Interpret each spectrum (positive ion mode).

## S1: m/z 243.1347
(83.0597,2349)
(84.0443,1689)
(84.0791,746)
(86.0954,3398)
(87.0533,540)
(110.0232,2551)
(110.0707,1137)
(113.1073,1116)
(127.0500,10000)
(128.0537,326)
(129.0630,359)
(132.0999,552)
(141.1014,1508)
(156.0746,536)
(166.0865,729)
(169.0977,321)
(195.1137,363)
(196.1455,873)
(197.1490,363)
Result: Ion formula probably C11H19N2O4+. tR 1.7 min.
Assigned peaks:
- m/z 166.0865 C9H12NO2+ (loss of C2H7NO2)
- m/z 141.1014 C7H13N2O+
- m/z 127.0500 C5H7N2O2+
- m/z 113.1073 C6H13N2+
- m/z 110.0232 C5H4NO2+
- m/z 86.0954 C5H12N+
- m/z 84.0443 C4H6NO+
- m/z 83.0597 C4H7N2+

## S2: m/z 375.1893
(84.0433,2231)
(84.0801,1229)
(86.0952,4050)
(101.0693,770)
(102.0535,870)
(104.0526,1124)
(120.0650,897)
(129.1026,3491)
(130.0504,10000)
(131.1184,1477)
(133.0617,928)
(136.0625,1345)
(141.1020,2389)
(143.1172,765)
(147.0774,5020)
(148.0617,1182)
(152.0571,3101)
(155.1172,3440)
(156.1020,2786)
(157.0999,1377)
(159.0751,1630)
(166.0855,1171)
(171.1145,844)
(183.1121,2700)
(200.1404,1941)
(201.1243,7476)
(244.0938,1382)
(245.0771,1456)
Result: C15H27N4O7+; most likely C15H26N4O7 as [M+H]+. No structure assigned. tR 1.2 min.
Assigned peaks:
- m/z 245.0771 C9H13N2O6+
- m/z 183.1121 C9H15N2O2+
- m/z 166.0855 C9H12NO2+
- m/z 159.0751 C6H11N2O3+
- m/z 157.0999 C12H13+
- m/z 156.1020 C8H14NO2+
- m/z 155.1172 C8H15N2O+
- m/z 152.0571 C7H8N2O2+•
- m/z 143.1172 C7H15N2O+
- m/z 141.1020 C7H13N2O+
- m/z 136.0625 C7H8N2O+•
- m/z 131.1184 C6H15N2O+
- m/z 130.0504 C5H8NO3+
- m/z 129.1026 C6H13N2O+
- m/z 120.0650 C4H10NO3+
- m/z 84.0801 C5H10N+
- m/z 84.0433 C4H6NO+

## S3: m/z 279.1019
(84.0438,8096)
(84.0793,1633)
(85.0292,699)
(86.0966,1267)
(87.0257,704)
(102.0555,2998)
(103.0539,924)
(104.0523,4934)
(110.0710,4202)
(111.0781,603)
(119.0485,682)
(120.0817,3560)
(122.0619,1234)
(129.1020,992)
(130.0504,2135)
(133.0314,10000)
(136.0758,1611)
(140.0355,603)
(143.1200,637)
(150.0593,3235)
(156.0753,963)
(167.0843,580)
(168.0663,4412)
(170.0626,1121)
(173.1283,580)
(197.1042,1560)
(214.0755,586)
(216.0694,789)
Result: Likely gamma-Glutamylmethionine, CSCCC(NC(=O)CCC(N)C(=O)O)C(=O)O (C10H18N2O5S, [M+H]+). tR 1.4 min.
Assigned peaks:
- m/z 216.0694 C9H14NO3S+ (loss of CH5NO2)
- m/z 197.1042 C10H15NO3+•
- m/z 173.1283 C8H17N2O2+
- m/z 170.0626 C8H12NOS+
- m/z 167.0843 C5H15N2O2S+
- m/z 136.0758 C8H10NO+
- m/z 133.0314 C5H9O2S+ (piece *C(CCSC)C(=O)O)
- m/z 130.0504 C5H8NO3+ (piece *C(=O)CCC(N)C(=O)O)
- m/z 129.1020 C6H13N2O+
- m/z 119.0485 C8H7O+
- m/z 104.0523 C4H10NS+
- m/z 103.0539 C8H7+
- m/z 102.0555 C4H8NO2+ (piece *CCC(N)C(=O)O)
- m/z 87.0257 C4H7S+
- m/z 86.0966 C5H12N+
- m/z 84.0438 C4H6NO+
Candidates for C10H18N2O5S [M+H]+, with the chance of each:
- gamma-Glutamylmethionine, CSCCC(NC(=O)CCC(N)C(=O)O)C(=O)O (0.76)
- not listed (0.24)

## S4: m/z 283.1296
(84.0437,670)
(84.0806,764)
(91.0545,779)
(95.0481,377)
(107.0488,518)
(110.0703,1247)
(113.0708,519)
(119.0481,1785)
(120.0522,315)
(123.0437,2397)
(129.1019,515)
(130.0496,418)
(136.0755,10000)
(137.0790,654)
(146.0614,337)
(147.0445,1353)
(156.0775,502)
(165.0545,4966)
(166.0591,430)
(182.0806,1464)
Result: Tentatively Thr-Tyr, CC(O)C(N)C(=O)NC(Cc1ccc(O)cc1)C(=O)O or a related isomer (C13H18N2O5, [M+H]+). Class: Carboxylic acids and derivatives. tR 1.3 min.
Assigned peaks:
- m/z 182.0806 C9H12NO3+
- m/z 165.0545 C9H9O3+
- m/z 147.0445 C9H7O2+
- m/z 136.0755 C8H10NO+
- m/z 130.0496 C5H8NO3+
- m/z 129.1019 C6H13N2O+
- m/z 123.0437 C7H7O2+
- m/z 119.0481 C8H7O+
- m/z 113.0708 C5H9N2O+
- m/z 107.0488 C7H7O+
- m/z 91.0545 C7H7+
- m/z 84.0806 C5H10N+
- m/z 84.0437 C4H6NO+
Candidates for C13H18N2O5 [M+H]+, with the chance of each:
- Thr-Tyr, CC(O)C(N)C(=O)NC(Cc1ccc(O)cc1)C(=O)O (0.59)
- CC(OC(=O)C(N)Cc1ccc(O)cc1)C(N)C(=O)O (0.04)
- CC(N)C(O)C(=O)NC(Cc1ccc(O)cc1)C(=O)O (in silico) (0.03)
- not listed (0.34)

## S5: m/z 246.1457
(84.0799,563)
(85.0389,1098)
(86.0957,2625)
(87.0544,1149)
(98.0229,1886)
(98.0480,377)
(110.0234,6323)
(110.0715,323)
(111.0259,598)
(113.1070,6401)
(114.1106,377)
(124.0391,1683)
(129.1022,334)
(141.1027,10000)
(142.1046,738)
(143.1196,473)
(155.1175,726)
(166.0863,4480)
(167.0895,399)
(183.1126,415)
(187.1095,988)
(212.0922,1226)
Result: Tentatively Asn-Leu, CC(C)CC(NC(=O)C(N)CC(N)=O)C(=O)O or a related isomer (C10H19N3O4, [M+H]+). Class: Carboxylic acids and derivatives. tR 1.6 min.
Assigned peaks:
- m/z 183.1126 C9H15N2O2+ (loss of CH5NO2)
- m/z 166.0863 C9H12NO2+ (loss of CH8N2O2)
- m/z 155.1175 C8H15N2O+ (loss of C2H5NO3)
- m/z 141.1027 C7H13N2O+
- m/z 124.0391 C6H6NO2+
- m/z 113.1070 C6H13N2+
- m/z 110.0234 C5H4NO2+
- m/z 98.0229 C4H4NO2+
- m/z 87.0544 C3H7N2O+
- m/z 86.0957 C5H12N+
- m/z 85.0389 C3H5N2O+
- m/z 84.0799 C5H10N+
Candidates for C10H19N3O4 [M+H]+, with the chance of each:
- Asn-Leu, CC(C)CC(NC(=O)C(N)CC(N)=O)C(=O)O (0.65)
- Asparaginyl-Isoleucine, CCC(C)C(NC(=O)C(N)CC(N)=O)C(=O)O (0.04)
- not listed (0.31)

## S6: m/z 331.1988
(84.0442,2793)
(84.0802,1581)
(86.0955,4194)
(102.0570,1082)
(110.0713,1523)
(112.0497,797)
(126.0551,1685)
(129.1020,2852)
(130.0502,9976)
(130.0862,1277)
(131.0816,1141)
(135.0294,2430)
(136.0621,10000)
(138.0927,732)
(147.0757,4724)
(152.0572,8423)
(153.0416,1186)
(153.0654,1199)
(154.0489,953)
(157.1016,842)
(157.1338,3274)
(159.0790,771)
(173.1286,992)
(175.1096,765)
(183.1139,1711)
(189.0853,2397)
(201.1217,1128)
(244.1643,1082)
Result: By mass alone: 157.1338 C8H17N2O+, 147.0757 C5H11N2O3+, 130.0862 C6H12NO2+, 130.0502 C5H8NO3+, 126.0551 C6H8NO2+, 112.0497 C4H6N3O+, 86.0955 C5H12N+, 84.0802 C5H10N+, 84.0442 C4H6NO+. Commonly read as 86.0955 (leucine or isoleucine immonium), 84.0802 (lysine or pipecolate immonium), 84.0442 (glutamate or glutamine fragment), though other structures fit. tR 1.2 min.

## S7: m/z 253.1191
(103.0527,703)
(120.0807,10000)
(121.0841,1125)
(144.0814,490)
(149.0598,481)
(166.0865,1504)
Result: Tentatively Ser-phe, NC(CO)C(=O)NC(Cc1ccccc1)C(=O)O or a related isomer (C12H16N2O4, [M+H]+). Class: Carboxylic acids and derivatives. tR 2.4 min.
Assigned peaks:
- m/z 166.0865 C9H12NO2+ (loss of C3H5NO2)
- m/z 149.0598 C9H9O2+
- m/z 144.0814 C10H10N+
- m/z 120.0807 C8H10N+
Candidates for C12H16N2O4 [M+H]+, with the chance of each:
- Ser-phe, NC(CO)C(=O)NC(Cc1ccccc1)C(=O)O (0.68)
- not listed (0.32)

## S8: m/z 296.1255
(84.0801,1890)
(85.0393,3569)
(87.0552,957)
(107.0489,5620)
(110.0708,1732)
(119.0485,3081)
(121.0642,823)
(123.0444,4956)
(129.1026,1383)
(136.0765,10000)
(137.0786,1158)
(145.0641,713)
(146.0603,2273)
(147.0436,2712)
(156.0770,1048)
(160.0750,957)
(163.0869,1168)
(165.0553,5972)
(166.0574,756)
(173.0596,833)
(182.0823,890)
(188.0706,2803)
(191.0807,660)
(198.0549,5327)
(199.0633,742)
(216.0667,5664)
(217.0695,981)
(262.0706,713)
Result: The ion is C13H18N3O5+. tR 1.2 min.
Assigned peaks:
- m/z 198.0549 C12H8NO2+ (loss of CH10N2O3)
- m/z 191.0807 C10H11N2O2+
- m/z 188.0706 C11H10NO2+
- m/z 173.0596 C11H9O2+
- m/z 163.0869 C9H11N2O+
- m/z 160.0750 C10H10NO+
- m/z 156.0770 C6H10N3O2+
- m/z 147.0436 C9H7O2+
- m/z 146.0603 C9H8NO+
- m/z 145.0641 C10H9O+
- m/z 129.1026 C6H13N2O+
- m/z 123.0444 C7H7O2+
- m/z 121.0642 C8H9O+
- m/z 119.0485 C8H7O+
- m/z 110.0708 C5H8N3+
- m/z 107.0489 C7H7O+
- m/z 87.0552 C3H7N2O+
- m/z 85.0393 C3H5N2O+
- m/z 84.0801 C5H10N+

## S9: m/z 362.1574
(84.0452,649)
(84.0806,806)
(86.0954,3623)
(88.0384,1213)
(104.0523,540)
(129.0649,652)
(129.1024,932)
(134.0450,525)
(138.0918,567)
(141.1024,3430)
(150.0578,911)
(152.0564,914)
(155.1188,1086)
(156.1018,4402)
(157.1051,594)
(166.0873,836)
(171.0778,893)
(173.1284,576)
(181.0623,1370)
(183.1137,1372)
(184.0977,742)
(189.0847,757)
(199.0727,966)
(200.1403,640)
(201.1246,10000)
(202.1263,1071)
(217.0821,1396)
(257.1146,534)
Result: C14H24N3O8+; most likely C14H23N3O8 as [M+H]+. No structure assigned. Class: Polypeptides. tR 1.4 min.
Assigned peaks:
- m/z 217.0821 C8H13N2O5+
- m/z 201.1246 C12H15N3+•
- m/z 181.0623 C11H7N3+•
- m/z 173.1284 C8H17N2O2+
- m/z 156.1018 C8H14NO2+
- m/z 141.1024 C7H13N2O+
- m/z 138.0918 C8H12NO+
- m/z 134.0450 C4H8NO4+
- m/z 129.1024 C6H13N2O+
- m/z 129.0649 C5H9N2O2+
- m/z 88.0384 C3H6NO2+
- m/z 86.0954 C5H12N+
- m/z 84.0806 C5H10N+
- m/z 84.0452 C4H6NO+

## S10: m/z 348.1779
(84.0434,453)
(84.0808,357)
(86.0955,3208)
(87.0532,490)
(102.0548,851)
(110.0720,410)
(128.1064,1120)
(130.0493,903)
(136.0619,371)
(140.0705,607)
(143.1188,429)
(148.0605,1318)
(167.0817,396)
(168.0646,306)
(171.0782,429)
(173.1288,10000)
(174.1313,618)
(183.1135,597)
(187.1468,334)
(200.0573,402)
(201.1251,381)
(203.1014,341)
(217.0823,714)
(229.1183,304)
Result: C14H26N3O7+; most likely C14H25N3O7 as [M+H]+. No structure assigned. Class: Polypeptides. tR 1.6 min.
Assigned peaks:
- m/z 217.0823 C8H13N2O5+
- m/z 173.1288 C8H17N2O2+
- m/z 148.0605 C5H10NO4+
- m/z 140.0705 C7H10NO2+
- m/z 130.0493 C5H8NO3+
- m/z 128.1064 C7H14NO+
- m/z 102.0548 C4H8NO2+
- m/z 86.0955 C5H12N+
- m/z 84.0434 C4H6NO+
Candidates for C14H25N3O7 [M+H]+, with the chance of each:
- Leu-Ser-Glu, CC(C)CC(N)C(=O)NC(CO)C(=O)NC(CCC(=O)O)C(=O)O (0.17)
- not listed (0.83)

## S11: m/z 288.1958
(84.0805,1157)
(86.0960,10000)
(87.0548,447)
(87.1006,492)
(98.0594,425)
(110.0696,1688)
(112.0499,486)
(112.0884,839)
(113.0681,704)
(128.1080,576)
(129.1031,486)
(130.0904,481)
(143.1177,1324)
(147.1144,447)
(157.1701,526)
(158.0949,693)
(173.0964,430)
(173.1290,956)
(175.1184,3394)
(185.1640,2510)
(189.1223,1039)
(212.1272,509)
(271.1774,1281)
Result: Ion formula probably C18H26NO2+. This spectrum alone may not be enough to confirm it. Some main peaks are unassigned, so the spectrum may be mixed. tR 2.0 min.

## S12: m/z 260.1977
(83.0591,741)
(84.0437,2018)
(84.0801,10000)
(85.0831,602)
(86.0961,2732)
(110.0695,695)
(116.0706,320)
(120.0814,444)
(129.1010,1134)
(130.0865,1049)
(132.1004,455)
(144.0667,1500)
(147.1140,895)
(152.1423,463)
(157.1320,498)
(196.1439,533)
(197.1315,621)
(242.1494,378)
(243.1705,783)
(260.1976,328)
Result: Tentatively H-Lys-Leu-OH, CC(C)CC(NC(=O)C(N)CCCCN)C(=O)O or a related isomer (C12H25N3O3, [M+H]+). Class: Carboxylic acids and derivatives. tR 1.5 min.
Assigned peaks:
- m/z 260.1976 C12H26N3O3+ (precursor)
- m/z 243.1705 C12H23N2O3+ (loss of NH3)
- m/z 196.1439 C10H18N3O+ (loss of C2H8O2)
- m/z 152.1423 C10H18N+
- m/z 130.0865 C6H12NO2+
- m/z 120.0814 C8H10N+
- m/z 86.0961 C5H12N+
- m/z 84.0801 C5H10N+
- m/z 84.0437 C4H6NO+
Candidates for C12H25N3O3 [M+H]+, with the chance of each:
- H-Lys-Leu-OH, CC(C)CC(NC(=O)C(N)CCCCN)C(=O)O (0.54)
- Lysyl-Isoleucine, CCC(C)C(NC(=O)C(N)CCCCN)C(=O)O (0.04)
- not listed (0.42)

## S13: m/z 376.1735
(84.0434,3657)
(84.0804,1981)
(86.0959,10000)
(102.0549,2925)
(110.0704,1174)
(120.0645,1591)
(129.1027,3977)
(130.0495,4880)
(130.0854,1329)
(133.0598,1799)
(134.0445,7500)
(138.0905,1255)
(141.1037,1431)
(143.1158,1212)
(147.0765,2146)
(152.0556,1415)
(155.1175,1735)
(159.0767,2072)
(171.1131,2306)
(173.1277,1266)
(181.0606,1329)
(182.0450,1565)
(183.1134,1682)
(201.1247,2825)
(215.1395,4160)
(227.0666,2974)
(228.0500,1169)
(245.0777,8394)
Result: By mass alone: 130.0495 C5H8NO3+, 129.1027 C6H13N2O+, 120.0645 C4H10NO3+, 110.0704 C5H8N3+, 102.0549 C4H8NO2+, 86.0959 C5H12N+, 84.0804 C5H10N+, 84.0434 C4H6NO+. Commonly read as 86.0959 (leucine or isoleucine immonium), 84.0804 (lysine or pipecolate immonium), 84.0434 (glutamate or glutamine fragment), though other structures fit. tR 1.3 min.

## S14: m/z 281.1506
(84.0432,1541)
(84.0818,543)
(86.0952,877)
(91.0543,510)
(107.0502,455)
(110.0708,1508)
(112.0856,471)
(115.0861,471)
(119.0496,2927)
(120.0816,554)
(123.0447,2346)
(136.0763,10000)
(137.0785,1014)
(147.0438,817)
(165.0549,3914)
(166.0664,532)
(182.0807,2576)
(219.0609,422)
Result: C14H21N2O4+; most likely C14H20N2O4 as [M+H]+. No structure assigned. Class: Carboxylic acids and derivatives. tR 2.1 min.
Assigned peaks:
- m/z 182.0807 C9H12NO3+ (loss of C5H9NO)
- m/z 165.0549 C9H9O3+
- m/z 147.0438 C9H7O2+
- m/z 136.0763 C8H10NO+
- m/z 123.0447 C7H7O2+
- m/z 119.0496 C8H7O+
- m/z 115.0861 C5H11N2O+
- m/z 91.0543 C7H7+
- m/z 84.0432 C4H6NO+
Candidates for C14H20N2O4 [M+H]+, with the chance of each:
- Val-Tyr, CC(C)C(N)C(=O)NC(Cc1ccc(O)cc1)C(=O)O (0.13)
- 2-(5-aminopentanoylamino)-3-(4-hydroxyphenyl)propanoic acid, NCCCCC(=O)NC(Cc1ccc(O)cc1)C(=O)O (0.09)
- Tyrosyl-Valine, CC(C)C(NC(=O)C(N)Cc1ccc(O)cc1)C(=O)O (0.06)
- not listed (0.72)

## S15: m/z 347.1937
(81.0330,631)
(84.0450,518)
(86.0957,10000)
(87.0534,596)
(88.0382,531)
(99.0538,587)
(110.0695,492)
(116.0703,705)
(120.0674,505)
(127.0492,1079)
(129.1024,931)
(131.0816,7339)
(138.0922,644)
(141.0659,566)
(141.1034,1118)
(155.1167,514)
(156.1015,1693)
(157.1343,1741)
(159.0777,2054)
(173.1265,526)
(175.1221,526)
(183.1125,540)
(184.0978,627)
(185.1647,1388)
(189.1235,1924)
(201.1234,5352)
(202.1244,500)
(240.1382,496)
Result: C14H27N4O6+; most likely C14H26N4O6 as [M+H]+. No structure assigned. tR 2.0 min.
Assigned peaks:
- m/z 201.1234 C9H17N2O3+
- m/z 189.1235 C8H17N2O3+
- m/z 185.1647 C10H21N2O+
- m/z 183.1125 C9H15N2O2+
- m/z 175.1221 C11H15N2+
- m/z 156.1015 C8H14NO2+
- m/z 155.1167 C8H15N2O+
- m/z 141.0659 C6H9N2O2+
- m/z 131.0816 C5H11N2O2+
- m/z 129.1024 C6H13N2O+
- m/z 127.0492 C5H7N2O2+
- m/z 116.0703 C5H10NO2+
- m/z 86.0957 C5H12N+
- m/z 84.0450 C4H6NO+
- m/z 81.0330 C5H5O+

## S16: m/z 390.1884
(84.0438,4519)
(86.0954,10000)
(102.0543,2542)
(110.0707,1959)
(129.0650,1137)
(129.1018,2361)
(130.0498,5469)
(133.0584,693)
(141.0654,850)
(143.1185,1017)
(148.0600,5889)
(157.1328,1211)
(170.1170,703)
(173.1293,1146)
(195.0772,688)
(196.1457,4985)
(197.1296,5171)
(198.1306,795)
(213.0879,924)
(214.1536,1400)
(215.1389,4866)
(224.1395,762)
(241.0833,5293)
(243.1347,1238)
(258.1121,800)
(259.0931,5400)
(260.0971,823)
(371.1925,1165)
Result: Tentatively Leu-Glu-Glu, CC(C)CC(N)C(=O)NC(CCC(=O)O)C(=O)NC(CCC(=O)O)C(=O)O or a related isomer (C16H27N3O8, [M+H]+). Class: Polypeptides. tR 1.6 min.
Assigned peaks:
- m/z 259.0931 C10H15N2O6+
- m/z 258.1121 C15H16NO3+
- m/z 243.1347 C11H19N2O4+
- m/z 241.0833 C13H11N3O2+•
- m/z 224.1395 C11H18N3O2+
- m/z 215.1389 C10H19N2O3+
- m/z 214.1536 C10H20N3O2+
- m/z 170.1170 C9H16NO2+
- m/z 157.1328 C8H17N2O+
- m/z 148.0600 C5H10NO4+
- m/z 143.1185 C7H15N2O+
- m/z 141.0654 C6H9N2O2+
- m/z 130.0498 C5H8NO3+
- m/z 129.1018 C6H13N2O+
- m/z 129.0650 C5H9N2O2+
- m/z 110.0707 C5H8N3+
- m/z 102.0543 C4H8NO2+
- m/z 86.0954 C5H12N+
- m/z 84.0438 C4H6NO+
Candidates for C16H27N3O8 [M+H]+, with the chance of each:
- Leu-Glu-Glu, CC(C)CC(N)C(=O)NC(CCC(=O)O)C(=O)NC(CCC(=O)O)C(=O)O (0.40)
- Ile-Glu-Glu, CCC(C)C(N)C(=O)NC(CCC(=O)O)C(=O)NC(CCC(=O)O)C(=O)O (0.06)
- not listed (0.54)

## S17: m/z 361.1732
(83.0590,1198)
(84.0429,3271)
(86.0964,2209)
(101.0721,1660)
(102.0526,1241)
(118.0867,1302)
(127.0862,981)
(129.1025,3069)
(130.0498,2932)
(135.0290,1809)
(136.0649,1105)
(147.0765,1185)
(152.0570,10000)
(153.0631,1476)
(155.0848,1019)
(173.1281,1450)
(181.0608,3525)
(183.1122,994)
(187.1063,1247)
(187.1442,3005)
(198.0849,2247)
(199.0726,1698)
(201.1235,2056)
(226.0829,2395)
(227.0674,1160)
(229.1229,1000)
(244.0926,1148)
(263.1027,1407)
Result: C14H25N4O7+; most likely C14H24N4O7 as [M+H]+. No structure assigned. A better scan would help confirm this. tR 1.2 min.
Assigned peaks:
- m/z 263.1027 C13H15N2O4+ (loss of CH10N2O3)
- m/z 244.0926 C9H14N3O5+
- m/z 227.0674 C12H9N3O2+•
- m/z 201.1235 C9H17N2O3+
- m/z 199.0726 C11H9N3O+•
- m/z 187.1442 C9H19N2O2+
- m/z 187.1063 C8H15N2O3+
- m/z 183.1122 C9H15N2O2+
- m/z 181.0608 C8H9N2O3+
- m/z 173.1281 C8H17N2O2+
- m/z 155.0848 C12H11+
- m/z 152.0570 C7H8N2O2+•
- m/z 147.0765 C5H11N2O3+
- m/z 130.0498 C5H8NO3+
- m/z 129.1025 C6H13N2O+
- m/z 127.0862 C6H11N2O+
- m/z 118.0867 C5H12NO2+
- m/z 86.0964 C5H12N+

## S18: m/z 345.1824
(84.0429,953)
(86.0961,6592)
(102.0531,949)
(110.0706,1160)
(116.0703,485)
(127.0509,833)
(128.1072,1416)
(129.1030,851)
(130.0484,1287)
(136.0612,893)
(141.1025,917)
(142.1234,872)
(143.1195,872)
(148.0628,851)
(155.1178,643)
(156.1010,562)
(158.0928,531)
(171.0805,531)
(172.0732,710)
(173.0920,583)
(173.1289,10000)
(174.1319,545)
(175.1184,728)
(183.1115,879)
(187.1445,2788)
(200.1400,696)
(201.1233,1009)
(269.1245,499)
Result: By mass alone: 155.1178 C8H15N2O+, 141.1025 C7H13N2O+, 128.1072 C7H14NO+, 110.0706 C5H8N3+, 86.0961 C5H12N+. Commonly read as 86.0961 (leucine or isoleucine immonium), though other structures fit. tR 1.7 min.

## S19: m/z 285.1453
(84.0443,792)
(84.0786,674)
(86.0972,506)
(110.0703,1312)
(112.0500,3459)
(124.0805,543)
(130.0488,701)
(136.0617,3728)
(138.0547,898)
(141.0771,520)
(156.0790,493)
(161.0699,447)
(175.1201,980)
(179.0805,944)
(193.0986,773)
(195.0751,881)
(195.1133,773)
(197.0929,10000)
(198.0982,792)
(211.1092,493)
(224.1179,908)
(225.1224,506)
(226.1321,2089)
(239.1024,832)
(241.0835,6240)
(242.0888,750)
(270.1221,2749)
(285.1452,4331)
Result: The ion is C13H21N2O5+. A better scan would help confirm this. tR 1.5 min.

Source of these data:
Organism: Kyphosus hawaiiensis
Mass spectrometer: maXis
Preparation in this study: Gut section extracts analysed by untargeted LC-MS/MS on a maXis qTOF instrument; extraction blanks included.
Sample: material: pyloric caeca; treatment: wild diet; setting: wild-caught
Project: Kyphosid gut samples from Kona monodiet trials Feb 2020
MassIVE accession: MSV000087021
